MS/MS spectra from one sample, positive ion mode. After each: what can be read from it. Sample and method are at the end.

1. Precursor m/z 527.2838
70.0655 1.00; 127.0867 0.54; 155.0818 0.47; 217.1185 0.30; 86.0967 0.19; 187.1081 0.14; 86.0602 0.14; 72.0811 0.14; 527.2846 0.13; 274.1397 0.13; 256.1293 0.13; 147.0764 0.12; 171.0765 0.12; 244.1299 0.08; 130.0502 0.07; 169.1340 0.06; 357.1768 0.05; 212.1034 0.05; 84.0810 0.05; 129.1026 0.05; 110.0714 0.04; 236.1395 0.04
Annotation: By mass alone: 155.0818 C7H11N2O2+, 127.0867 C6H11N2O+, 70.0655 C4H8N+. Often a marker: 70.0655 (proline immonium); isomers are possible. Ranked ion formulas (unconfirmed): C23H39N6O8+ (score 0.11, explains 100%). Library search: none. RT = 2.0 min

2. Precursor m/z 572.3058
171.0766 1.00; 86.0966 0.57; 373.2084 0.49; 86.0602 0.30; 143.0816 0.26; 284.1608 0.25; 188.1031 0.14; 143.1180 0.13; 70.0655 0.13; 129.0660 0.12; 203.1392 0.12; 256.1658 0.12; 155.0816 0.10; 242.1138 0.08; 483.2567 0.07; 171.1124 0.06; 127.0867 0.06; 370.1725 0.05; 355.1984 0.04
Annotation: Ion formula probably C24H42N7O9+. This ion alone may not settle the call. Confidence 0.73. RT = 2.1 min

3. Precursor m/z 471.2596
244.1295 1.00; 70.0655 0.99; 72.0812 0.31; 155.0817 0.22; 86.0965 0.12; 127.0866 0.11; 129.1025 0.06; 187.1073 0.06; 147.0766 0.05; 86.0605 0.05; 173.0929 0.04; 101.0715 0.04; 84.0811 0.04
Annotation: By mass alone: 155.0817 C7H11N2O2+, 72.0812 C4H10N+, 70.0655 C4H8N+. Often a marker: 70.0655 (proline immonium); isomers are possible. No formula scored well. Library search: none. RT = 2.2 min

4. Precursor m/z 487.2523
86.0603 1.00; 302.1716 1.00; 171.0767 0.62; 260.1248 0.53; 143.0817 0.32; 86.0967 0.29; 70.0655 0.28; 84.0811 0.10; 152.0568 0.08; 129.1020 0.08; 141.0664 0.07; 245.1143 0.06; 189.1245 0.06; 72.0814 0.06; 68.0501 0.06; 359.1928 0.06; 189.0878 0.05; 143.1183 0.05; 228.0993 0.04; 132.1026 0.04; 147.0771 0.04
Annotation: Ion formula probably C20H35N6O8+. This spectrum alone may not be enough to confirm it. Confidence 0.62. RT = 2.6 min.
Candidates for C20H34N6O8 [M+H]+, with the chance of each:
- CC(NC(=O)C(N)CC(=O)O)C(=O)NCC(=O)N1CCCC1C(=O)NC(CCCCN)C(=O)O (in silico) (12%)
- something else (88%)

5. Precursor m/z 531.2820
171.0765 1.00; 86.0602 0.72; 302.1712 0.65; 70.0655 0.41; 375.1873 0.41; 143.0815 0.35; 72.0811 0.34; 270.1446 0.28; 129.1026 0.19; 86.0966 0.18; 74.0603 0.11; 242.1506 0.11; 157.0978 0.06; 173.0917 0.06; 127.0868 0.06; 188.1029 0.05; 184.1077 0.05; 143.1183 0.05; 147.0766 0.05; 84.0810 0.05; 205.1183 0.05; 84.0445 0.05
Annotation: Main product ions: 375.1873 C15H27N4O7+, 302.1712 C13H24N3O5+, 171.0765 C7H11N2O3+, 143.0815 C6H11N2O2+, 86.0602 C4H8NO+, 70.0655 C4H8N+. Ion formula probably C27H39N4O7+. Confidence 0.55. RT = 2.8 min

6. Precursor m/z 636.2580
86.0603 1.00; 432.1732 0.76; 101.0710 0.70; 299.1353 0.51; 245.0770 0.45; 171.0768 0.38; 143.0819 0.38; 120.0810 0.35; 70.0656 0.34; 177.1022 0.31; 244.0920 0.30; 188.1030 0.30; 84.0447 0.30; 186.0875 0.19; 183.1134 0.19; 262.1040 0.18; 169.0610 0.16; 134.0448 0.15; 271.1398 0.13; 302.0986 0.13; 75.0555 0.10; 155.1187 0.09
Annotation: By mass alone: 171.0768 C7H11N2O3+, 101.0710 C4H9N2O+, 86.0603 C4H8NO+. No formula scored well. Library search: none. RT = 2.9 min

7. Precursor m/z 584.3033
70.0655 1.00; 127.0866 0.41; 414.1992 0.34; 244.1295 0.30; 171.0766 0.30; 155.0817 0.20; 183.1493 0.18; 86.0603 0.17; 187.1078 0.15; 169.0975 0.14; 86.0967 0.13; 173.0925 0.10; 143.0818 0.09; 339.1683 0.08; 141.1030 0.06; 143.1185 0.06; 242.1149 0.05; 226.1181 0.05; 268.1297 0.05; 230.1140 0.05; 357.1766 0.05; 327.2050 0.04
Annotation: Fragments: 414.1992 C17H28N5O7+, 127.0866 C6H11N2O+, 70.0655 C4H8N+. Likely formula C25H41N7O9 ([M+H]+, ion C25H42N7O9+). Class: Polypeptides. Confidence 0.79. RT = 2.9 min

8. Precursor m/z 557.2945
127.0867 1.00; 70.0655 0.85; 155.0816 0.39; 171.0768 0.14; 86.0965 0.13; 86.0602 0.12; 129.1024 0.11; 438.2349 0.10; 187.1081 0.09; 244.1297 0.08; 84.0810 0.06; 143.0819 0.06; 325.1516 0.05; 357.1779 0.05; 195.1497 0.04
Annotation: Assigned ions: 171.0768 C7H11N2O3+, 155.0816 C7H11N2O2+, 127.0867 C6H11N2O+, 86.0965 C5H12N+, 86.0602 C4H8NO+, 70.0655 C4H8N+. Ion formula probably C24H41N6O9+. Confidence 0.68. RT = 2.9 min

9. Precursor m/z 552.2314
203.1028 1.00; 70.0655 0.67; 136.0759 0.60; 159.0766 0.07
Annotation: Fragment formulas: 203.1028 C8H15N2O4+, 70.0655 C4H8N+. [M+H]+ of C24H33N5O10; a weak lead is CC(NC(=O)C(N)CC(=O)O)C(=O)NC(Cc1ccc(O)cc1)C(=O)N1CCCC1C(=O)NC(CO)C(=O)O or something close to it. Class: Polypeptides. Confidence 0.52. RT = 3.1 min.
Candidates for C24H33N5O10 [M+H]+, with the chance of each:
- CC(NC(=O)C(N)CC(=O)O)C(=O)NC(Cc1ccc(O)cc1)C(=O)N1CCCC1C(=O)NC(CO)C(=O)O (24%)
- NCC(=O)NC(CCC(=O)O)C(=O)NC(Cc1ccc(O)cc1)C(=O)N1CCCC1C(=O)NC(CO)C(=O)O (in silico) (3%)
- something else (73%)

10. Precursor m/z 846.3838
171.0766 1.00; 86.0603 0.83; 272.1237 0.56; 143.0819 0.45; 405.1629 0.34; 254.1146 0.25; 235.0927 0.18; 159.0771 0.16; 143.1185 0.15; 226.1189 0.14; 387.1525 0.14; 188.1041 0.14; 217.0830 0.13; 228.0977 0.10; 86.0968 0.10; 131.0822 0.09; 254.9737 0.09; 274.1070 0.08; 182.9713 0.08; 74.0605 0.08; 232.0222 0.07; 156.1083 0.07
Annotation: Fragment formulas: 272.1237 C11H18N3O5+, 235.0927 C8H15N2O6+, 171.0766 C7H11N2O3+, 159.0771 C6H11N2O3+, 143.0819 C6H11N2O2+, 86.0603 C4H8NO+. Ion formula probably C34H56N9O16+. Confidence 0.79. RT = 3.1 min

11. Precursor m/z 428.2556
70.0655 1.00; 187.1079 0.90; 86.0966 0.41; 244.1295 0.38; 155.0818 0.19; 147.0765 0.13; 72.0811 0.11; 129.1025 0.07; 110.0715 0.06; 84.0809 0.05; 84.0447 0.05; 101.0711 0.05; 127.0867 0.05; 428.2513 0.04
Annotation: By mass alone: 155.0818 C7H11N2O2+, 86.0966 C5H12N+, 70.0655 C4H8N+. Often a marker: 86.0966 (leucine or isoleucine immonium), 70.0655 (proline immonium); isomers are possible. Ranked ion formulas (unconfirmed): C24H34N3O4+ (score 0.34, explains 100%). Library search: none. RT = 3.2 min

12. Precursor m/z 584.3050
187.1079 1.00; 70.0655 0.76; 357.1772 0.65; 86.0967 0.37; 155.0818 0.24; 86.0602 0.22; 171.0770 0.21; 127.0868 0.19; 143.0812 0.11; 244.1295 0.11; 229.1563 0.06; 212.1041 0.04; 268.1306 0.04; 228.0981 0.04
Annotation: Likely formula C25H41N7O9 ([M+H]+, ion C25H42N7O9+). Class: Polypeptides. Confidence 0.81. RT = 3.4 min

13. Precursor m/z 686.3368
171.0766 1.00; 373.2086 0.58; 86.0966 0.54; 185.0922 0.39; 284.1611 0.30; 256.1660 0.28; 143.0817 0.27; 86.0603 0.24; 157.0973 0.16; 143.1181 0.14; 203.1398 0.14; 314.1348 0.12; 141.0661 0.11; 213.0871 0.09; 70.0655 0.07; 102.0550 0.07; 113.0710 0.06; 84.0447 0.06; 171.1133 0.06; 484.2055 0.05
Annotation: Assigned ions: 373.2086 C16H29N4O6+, 171.0766 C7H11N2O3+. Likely formula C29H47N7O12 ([M+H]+, ion C29H48N7O12+). Confidence 0.71. RT = 3.4 min

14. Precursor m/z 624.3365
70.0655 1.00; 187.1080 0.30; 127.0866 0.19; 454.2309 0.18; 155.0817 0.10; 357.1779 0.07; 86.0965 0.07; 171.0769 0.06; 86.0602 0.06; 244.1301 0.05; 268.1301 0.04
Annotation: By mass alone: 155.0817 C7H11N2O2+, 127.0866 C6H11N2O+, 70.0655 C4H8N+. Often a marker: 70.0655 (proline immonium); isomers are possible. No formula scored well. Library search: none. RT = 3.5 min

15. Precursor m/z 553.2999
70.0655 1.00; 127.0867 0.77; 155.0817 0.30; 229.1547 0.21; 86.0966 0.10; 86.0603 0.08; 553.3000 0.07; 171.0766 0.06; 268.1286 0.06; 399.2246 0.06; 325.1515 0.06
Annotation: By mass alone: 155.0817 C7H11N2O2+, 127.0867 C6H11N2O+, 70.0655 C4H8N+. Often a marker: 70.0655 (proline immonium); isomers are possible. No formula scored well. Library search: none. RT = 3.7 min

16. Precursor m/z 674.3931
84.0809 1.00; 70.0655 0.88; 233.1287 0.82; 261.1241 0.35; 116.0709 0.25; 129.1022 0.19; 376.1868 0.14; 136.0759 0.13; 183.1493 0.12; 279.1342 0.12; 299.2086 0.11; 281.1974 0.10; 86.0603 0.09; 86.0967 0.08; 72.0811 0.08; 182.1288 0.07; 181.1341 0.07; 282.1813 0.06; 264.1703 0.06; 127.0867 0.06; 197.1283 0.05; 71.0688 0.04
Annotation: By mass alone: 116.0709 C5H10NO2+, 84.0809 C5H10N+, 70.0655 C4H8N+. Often a marker: 84.0809 (lysine or pipecolate immonium), 70.0655 (proline immonium); isomers are possible. No formula scored well. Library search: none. RT = 3.8 min

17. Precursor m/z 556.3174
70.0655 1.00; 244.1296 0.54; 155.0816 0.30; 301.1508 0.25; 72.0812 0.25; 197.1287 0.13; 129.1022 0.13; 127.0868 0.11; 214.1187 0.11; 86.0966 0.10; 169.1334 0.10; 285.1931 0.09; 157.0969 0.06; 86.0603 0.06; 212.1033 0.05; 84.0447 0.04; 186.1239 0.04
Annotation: By mass alone: 155.0816 C7H11N2O2+, 72.0812 C4H10N+, 70.0655 C4H8N+. Often a marker: 70.0655 (proline immonium); isomers are possible. Ranked ion formulas (unconfirmed): C34H42N3O4+ (score 0.38, explains 93%). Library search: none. RT = 3.8 min

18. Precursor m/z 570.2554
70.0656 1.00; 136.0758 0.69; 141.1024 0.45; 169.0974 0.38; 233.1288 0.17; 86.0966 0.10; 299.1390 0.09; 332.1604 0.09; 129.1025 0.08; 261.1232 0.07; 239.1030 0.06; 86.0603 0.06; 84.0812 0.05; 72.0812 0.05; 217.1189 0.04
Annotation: By mass alone: 141.1024 C7H13N2O+, 136.0758 C8H10NO+, 70.0656 C4H8N+. Often a marker: 136.0758 (tyrosine immonium), 70.0656 (proline immonium); isomers are possible. No formula scored well. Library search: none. RT = 3.8 min

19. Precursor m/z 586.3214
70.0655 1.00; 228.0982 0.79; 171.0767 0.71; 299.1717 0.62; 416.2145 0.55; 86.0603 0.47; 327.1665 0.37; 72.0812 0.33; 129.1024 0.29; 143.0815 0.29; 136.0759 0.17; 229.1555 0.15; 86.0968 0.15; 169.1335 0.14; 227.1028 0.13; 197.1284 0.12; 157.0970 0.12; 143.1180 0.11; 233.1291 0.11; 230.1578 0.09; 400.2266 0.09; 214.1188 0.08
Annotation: By mass alone: 171.0767 C7H11N2O3+, 86.0603 C4H8NO+, 70.0655 C4H8N+. Often a marker: 70.0655 (proline immonium); isomers are possible. Ranked ion formulas (unconfirmed): C28H45N5NaO7+ (score 0.16, explains 97%). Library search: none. RT = 3.9 min

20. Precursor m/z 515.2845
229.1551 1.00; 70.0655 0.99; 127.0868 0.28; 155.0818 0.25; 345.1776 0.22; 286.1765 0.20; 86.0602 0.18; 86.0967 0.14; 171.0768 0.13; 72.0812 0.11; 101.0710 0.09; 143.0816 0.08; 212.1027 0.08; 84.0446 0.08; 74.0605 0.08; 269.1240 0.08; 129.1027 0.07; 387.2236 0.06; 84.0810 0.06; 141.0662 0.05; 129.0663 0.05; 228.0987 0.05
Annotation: Fragments: 345.1776 C14H25N4O6+, 286.1765 C13H24N3O4+, 229.1551 C11H21N2O3+, 155.0818 C7H11N2O2+, 127.0868 C6H11N2O+, 70.0655 C4H8N+. Ion formula probably C22H39N6O8+. Confidence 0.74. RT = 4.0 min

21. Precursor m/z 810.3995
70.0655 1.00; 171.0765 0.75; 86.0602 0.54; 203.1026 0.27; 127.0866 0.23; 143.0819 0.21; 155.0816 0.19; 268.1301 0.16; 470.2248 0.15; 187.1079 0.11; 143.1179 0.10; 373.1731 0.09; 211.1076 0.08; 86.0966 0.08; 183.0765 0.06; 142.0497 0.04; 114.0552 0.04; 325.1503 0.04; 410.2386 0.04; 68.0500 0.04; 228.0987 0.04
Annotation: By mass alone: 171.0765 C7H11N2O3+, 86.0602 C4H8NO+, 70.0655 C4H8N+. Often a marker: 70.0655 (proline immonium); isomers are possible. No formula scored well. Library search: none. RT = 4.0 min

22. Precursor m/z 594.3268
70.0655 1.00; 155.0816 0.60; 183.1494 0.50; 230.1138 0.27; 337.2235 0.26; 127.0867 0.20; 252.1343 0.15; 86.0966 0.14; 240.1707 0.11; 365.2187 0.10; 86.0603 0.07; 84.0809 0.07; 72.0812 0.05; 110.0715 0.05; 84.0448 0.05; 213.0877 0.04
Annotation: Peaks explained: 230.1138 C9H16N3O4+, 183.1494 C10H19N2O+, 155.0816 C7H11N2O2+, 70.0655 C4H8N+. [M+H]+ of C27H43N7O8; a weak lead is CCC(C)C(NC(=O)C1CCCN1C(=O)CNC(=O)C1CCCN1)C(=O)N1CCCC1C(=O)NC(CC(N)=O)C(=O)O or something close to it. Confidence 0.58. RT = 4.2 min.
Candidates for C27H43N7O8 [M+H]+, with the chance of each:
- CCC(C)C(NC(=O)C1CCCN1C(=O)CNC(=O)C1CCCN1)C(=O)N1CCCC1C(=O)NC(CC(N)=O)C(=O)O (58%)
- something else (42%)

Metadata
Instrument: Q Exactive
Sample: method: C18 reverse phase, positive mode, Q Exactive; extract: C18 SPE, methanol-water (1:1); time: 72 h; treatment: no food extract (control); run type: medium control; medium: PSB
Dataset: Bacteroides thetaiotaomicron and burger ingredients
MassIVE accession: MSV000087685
